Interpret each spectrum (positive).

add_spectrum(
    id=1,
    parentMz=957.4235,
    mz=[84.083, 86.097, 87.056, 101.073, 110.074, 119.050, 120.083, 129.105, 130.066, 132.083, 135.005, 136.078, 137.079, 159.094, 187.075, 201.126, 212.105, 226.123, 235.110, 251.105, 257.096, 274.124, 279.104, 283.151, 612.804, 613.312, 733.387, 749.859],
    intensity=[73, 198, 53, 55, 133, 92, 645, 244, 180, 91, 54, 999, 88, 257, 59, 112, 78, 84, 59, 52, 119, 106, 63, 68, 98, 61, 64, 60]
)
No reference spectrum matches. No formula scored well. Low-mass fragments fit 130.066 C9H8N+, 87.056 C3H7N2O+, 86.097 C5H12N+. Retention time: 5.2 min.

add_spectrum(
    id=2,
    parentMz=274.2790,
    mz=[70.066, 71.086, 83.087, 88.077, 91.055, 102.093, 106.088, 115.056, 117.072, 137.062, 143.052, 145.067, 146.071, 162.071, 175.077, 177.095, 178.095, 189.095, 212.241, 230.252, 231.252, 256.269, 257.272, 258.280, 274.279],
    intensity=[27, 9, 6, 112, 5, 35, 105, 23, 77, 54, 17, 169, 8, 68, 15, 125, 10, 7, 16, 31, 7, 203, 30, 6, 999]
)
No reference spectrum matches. No formula scored well. Losses from the precursor: H2O to 256.269. Low-mass fragments fit 70.066 C4H8N+. Retention time: 5.3 min.

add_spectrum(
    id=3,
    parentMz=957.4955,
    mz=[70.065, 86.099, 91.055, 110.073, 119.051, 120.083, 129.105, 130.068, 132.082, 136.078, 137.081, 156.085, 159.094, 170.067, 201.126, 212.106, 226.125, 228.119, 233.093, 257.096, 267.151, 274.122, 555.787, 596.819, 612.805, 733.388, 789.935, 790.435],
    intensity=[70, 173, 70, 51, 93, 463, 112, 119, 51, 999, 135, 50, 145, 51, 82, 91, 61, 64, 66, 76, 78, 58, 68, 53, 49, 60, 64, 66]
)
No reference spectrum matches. No formula scored well. Low-mass fragments fit 132.082 C9H10N+, 91.055 C7H7+, 70.065 C4H8N+. Retention time: 5.4 min.

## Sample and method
Sample origin: Homo sapiens
Instrument: maXis
Preparation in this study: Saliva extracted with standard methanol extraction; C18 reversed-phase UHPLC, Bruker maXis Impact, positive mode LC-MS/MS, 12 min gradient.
Material: saliva
Method: Vials
Extract: methanol
Time: time point 8
Dataset: SEED - Saliva Metabolomics
